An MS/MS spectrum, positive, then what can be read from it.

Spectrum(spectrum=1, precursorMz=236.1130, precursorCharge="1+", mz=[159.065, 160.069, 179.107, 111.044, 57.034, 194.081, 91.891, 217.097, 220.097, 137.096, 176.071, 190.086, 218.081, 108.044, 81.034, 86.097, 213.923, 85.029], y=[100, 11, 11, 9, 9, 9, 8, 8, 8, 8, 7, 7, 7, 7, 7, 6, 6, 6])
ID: Best ion formula, uncertain: C9H18NO6+. Confidence 0.86. Elutes at 165 s.
Assigned peaks: 57.034: C3H5O+; 81.034: C5H5O+; 85.029: C4H5O2+; 86.097: C5H12N+; 108.044: C6H6NO+; 111.044: C6H7O2+; 159.065: C7H11O4+ (loss of C2H7NO2)
Chance of each structure for C9H14O6 [M+NH4]+: triacetin, CC(=O)OCC(COC(C)=O)OC(C)=O (26%); (2-methoxy-2-oxoethyl) 4-acetyloxybutanoate, COC(=O)COC(=O)CCCOC(C)=O (3%); none of these (71%)

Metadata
Organism: Homo sapiens
Mass spectrometer: Q Exactive
Run details: material: human milk
